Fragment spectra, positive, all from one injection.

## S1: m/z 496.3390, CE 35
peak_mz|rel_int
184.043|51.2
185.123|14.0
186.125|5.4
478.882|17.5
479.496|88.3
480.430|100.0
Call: Best ion formula, uncertain: C24H51NO7P+. Much of the strong signal is not assigned to this ion. Retention time: 89.1 min.

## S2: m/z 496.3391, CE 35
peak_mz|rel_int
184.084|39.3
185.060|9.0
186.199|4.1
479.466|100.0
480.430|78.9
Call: Best ion formula, uncertain: C24H51NO7P+. This scan alone may not settle the call. Much of the strong signal is not assigned to this ion. Retention time: 89.1 min.

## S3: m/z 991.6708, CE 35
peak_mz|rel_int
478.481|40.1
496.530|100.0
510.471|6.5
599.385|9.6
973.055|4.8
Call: Best ion formula, uncertain: C48H101N2O14P2+. Another ion of the same compound would help confirm this. Retention time: 89.2 min.

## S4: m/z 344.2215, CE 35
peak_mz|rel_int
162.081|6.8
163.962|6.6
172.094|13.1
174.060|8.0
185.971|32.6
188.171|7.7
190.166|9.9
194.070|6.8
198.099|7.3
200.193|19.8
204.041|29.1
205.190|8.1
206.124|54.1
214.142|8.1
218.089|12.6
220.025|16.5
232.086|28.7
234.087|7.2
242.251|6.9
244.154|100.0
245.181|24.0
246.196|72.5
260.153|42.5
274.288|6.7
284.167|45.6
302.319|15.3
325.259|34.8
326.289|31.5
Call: Best ion formula, uncertain: C21H30NO3+. This scan alone may not settle the call. Much of the strong signal is not assigned to this ion. Retention time: 89.2 min.

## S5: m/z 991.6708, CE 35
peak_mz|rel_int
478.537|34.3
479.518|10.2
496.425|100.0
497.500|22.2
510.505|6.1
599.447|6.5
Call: Tentatively the lipid LPC 16:0 (C24H50NO7P, [2M+H]+). Another ion of the same compound would help confirm this. Retention time: 89.2 min.
Peak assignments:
  599.447 C29H63N2O10+
  510.505 C36H64N+
  479.518 C33H67O+

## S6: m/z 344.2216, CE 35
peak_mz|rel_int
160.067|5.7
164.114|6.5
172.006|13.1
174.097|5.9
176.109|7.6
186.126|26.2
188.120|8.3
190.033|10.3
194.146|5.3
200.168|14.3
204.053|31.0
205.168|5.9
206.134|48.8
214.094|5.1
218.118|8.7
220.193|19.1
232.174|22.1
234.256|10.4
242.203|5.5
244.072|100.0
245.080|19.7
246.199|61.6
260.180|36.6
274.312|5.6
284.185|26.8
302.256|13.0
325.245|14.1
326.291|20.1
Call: Best ion formula, uncertain: C21H30NO3+. Much of the strong signal is not assigned to this ion. Retention time: 89.2 min.

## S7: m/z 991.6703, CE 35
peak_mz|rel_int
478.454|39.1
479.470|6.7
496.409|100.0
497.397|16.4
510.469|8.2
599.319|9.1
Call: Tentatively the lipid LPC 16:0 (C24H50NO7P, [2M+H]+). Another ion of the same compound would help confirm this. Retention time: 89.2 min.
Peak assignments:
  510.469 C35H60NO+

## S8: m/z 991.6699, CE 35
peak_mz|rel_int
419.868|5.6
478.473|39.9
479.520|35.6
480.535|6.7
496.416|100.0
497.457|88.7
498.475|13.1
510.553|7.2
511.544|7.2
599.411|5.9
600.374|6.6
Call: Best ion formula, uncertain: C48H101N2O14P2+. Another ion of the same compound would help confirm this. Retention time: 89.3 min.
Peak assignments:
  599.411 C28H59N2O11+
  511.544 C34H71O2+
  497.457 C31H61O4+
  496.416 C33H54NO2+
  479.520 C33H67O+

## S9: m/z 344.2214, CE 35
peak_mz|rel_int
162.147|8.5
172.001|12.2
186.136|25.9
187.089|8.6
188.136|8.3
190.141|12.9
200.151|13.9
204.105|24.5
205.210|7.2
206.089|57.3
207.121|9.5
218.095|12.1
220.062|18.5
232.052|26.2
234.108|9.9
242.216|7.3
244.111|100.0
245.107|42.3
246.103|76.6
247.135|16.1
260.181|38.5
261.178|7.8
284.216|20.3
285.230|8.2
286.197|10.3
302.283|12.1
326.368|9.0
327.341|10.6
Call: Best ion formula, uncertain: C21H30NO3+. This scan alone may not settle the call. Much of the strong signal is not assigned to this ion. Retention time: 89.4 min.

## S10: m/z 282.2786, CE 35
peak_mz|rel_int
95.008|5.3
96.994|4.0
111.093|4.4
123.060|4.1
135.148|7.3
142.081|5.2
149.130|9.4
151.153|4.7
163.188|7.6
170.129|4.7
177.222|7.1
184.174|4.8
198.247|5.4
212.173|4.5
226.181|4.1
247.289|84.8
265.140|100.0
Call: Best ion formula, uncertain: C18H36NO+. This scan alone may not settle the call. Much of the strong signal is not assigned to this ion. Retention time: 89.4 min.

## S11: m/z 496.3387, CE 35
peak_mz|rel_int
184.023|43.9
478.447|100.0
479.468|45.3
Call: Best ion formula, uncertain: C24H51NO7P+. This scan alone may not settle the call. Much of the strong signal is not assigned to this ion. Retention time: 89.5 min.

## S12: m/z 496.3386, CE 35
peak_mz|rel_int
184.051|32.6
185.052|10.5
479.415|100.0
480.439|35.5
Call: Best ion formula, uncertain: C24H51NO7P+. This scan alone may not settle the call. Much of the strong signal is not assigned to this ion. Retention time: 89.6 min.

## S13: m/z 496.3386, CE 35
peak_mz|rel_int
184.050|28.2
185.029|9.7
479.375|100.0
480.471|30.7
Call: Best ion formula, uncertain: C24H51NO7P+. This scan alone may not settle the call. Much of the strong signal is not assigned to this ion. Retention time: 89.6 min.

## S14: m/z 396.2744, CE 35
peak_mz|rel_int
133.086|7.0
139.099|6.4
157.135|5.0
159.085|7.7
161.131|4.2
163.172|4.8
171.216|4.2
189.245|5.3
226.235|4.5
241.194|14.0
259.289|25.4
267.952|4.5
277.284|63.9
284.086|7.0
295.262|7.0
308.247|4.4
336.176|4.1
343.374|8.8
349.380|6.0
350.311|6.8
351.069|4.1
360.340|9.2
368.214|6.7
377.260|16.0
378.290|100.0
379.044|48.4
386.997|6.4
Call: Best ion formula, uncertain: C22H38NO5+. Much of the strong signal is not assigned to this ion. Retention time: 89.7 min.

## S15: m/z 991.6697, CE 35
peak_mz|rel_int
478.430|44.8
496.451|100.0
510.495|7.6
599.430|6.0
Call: Tentatively the lipid LPC 16:0 (C24H50NO7P, [2M+H]+). Another ion of the same compound would help confirm this. Retention time: 89.7 min.
Peak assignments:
  496.451 C34H58NO+

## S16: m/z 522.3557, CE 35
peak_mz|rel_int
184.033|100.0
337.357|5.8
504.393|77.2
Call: Best ion formula, uncertain: C26H53NO7P+. This scan alone may not settle the call. Retention time: 89.7 min.

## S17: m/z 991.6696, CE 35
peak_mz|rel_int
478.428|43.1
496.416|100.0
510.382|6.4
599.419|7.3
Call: Best ion formula, uncertain: C48H101N2O14P2+. Another ion of the same compound would help confirm this. Retention time: 89.8 min.
Peak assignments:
  599.419 C30H65O7P2+
  510.382 C26H58NO4P2+
  496.416 C33H54NO2+

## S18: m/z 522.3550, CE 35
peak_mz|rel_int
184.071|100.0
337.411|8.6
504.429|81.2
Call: Best ion formula, uncertain: C26H53NO7P+. Retention time: 89.8 min.

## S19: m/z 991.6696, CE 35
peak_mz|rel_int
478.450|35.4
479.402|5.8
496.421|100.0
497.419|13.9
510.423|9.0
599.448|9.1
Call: Best ion formula, uncertain: C48H101N2O14P2+. Another ion of the same compound would help confirm this. Retention time: 89.8 min.
Peak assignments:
  599.448 C29H63N2O10+
  497.419 C30H57O5+

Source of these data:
Listed for the study as a whole: Petroselinum crispum, blank sample
Mass spectrometer: LTQ-FT (Thermo Fisher Scientific)
Sample: treatment: cultivation shelf grown; cultivar: Paramount; tissue: root; organism: Petroselinum crispum
Project: LC-MS analysis of parsley
Repository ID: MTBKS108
